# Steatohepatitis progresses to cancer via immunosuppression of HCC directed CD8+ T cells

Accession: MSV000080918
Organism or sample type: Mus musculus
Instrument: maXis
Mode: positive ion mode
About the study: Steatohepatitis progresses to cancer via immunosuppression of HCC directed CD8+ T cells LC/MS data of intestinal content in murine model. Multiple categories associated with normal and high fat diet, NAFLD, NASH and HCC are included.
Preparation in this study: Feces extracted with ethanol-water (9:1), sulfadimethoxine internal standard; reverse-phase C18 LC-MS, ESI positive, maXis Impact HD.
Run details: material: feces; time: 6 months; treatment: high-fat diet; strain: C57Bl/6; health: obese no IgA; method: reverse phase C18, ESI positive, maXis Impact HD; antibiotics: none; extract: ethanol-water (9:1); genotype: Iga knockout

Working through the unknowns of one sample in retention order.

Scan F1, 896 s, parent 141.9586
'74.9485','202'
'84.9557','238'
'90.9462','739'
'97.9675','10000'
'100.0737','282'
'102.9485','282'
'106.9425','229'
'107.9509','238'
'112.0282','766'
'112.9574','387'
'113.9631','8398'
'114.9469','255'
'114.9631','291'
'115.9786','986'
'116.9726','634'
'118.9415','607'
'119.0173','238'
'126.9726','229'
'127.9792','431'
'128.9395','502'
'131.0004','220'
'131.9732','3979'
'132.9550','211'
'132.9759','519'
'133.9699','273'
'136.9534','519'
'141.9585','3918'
Likely inorganic or metal-containing ion. Estimated probability 0.80.

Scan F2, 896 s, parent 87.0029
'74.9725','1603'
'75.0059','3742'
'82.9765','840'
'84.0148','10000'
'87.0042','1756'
Likely inorganic or metal-containing ion. A better scan would help confirm this. Estimated probability 0.55.

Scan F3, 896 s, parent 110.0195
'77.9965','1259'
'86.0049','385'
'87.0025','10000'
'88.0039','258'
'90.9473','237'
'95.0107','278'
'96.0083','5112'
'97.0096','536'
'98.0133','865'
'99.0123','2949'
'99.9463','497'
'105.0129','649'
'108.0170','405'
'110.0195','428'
Likely magnesium adduct ion: MgC2H7O2Na+. Estimated probability 0.81.

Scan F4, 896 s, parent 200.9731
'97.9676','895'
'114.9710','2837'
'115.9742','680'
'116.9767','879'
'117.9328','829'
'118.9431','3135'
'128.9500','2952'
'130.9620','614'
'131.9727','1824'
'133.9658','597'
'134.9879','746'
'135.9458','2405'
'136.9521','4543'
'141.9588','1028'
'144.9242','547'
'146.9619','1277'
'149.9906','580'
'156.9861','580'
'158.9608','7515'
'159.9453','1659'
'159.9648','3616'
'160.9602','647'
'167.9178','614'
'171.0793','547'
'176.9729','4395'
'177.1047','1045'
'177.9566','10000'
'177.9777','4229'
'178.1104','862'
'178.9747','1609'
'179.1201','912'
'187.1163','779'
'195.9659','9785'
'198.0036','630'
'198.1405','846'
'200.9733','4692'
Likely inorganic or metal-containing ion. Estimated probability 0.80.

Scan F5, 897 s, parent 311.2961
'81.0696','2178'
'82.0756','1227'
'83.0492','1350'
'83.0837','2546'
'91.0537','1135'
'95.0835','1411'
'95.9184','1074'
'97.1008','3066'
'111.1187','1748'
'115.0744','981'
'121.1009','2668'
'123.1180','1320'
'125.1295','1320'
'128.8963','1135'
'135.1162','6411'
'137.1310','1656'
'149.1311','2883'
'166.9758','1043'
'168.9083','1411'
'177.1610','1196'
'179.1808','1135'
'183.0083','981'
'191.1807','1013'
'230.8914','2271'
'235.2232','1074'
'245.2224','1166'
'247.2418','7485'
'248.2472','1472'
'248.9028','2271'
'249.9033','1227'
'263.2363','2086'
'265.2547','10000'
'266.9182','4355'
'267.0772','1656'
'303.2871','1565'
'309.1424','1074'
The ion is C20H39O2+.

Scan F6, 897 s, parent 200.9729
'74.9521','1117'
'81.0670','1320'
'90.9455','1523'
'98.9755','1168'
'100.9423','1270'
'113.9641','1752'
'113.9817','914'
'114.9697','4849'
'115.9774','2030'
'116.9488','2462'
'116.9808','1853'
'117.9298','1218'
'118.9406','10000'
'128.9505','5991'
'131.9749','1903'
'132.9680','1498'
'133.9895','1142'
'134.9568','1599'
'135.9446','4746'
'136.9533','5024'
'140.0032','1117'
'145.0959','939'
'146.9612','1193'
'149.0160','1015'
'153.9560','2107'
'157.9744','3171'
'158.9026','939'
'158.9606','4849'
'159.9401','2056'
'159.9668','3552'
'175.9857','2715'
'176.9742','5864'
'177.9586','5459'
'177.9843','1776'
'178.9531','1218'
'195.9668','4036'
Likely inorganic or metal-containing ion. Estimated probability 0.65.

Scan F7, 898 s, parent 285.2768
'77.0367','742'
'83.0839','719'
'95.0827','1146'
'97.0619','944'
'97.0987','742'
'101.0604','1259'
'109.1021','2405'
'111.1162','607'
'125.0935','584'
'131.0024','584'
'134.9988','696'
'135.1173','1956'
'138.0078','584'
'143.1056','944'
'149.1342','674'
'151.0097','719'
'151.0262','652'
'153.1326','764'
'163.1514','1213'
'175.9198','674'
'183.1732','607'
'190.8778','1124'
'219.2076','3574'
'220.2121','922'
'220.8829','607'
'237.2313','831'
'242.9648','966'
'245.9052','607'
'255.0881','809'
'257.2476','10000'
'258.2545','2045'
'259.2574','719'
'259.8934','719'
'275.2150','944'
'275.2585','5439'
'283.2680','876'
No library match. Formula: undetermined. Small ions: 111.1162 C8H15+.

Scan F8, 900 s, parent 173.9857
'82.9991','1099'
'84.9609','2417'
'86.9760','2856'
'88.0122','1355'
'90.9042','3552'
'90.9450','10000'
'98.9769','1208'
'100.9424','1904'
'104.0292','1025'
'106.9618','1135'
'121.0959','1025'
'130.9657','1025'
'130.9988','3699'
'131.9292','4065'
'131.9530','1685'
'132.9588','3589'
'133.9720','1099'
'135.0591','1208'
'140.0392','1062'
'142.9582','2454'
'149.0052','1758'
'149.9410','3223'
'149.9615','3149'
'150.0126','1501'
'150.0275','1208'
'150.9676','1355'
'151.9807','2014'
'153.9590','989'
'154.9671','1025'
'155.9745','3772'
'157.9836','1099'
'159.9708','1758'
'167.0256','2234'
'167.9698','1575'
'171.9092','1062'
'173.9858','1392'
Likely inorganic or metal-containing ion. Estimated probability 0.65.
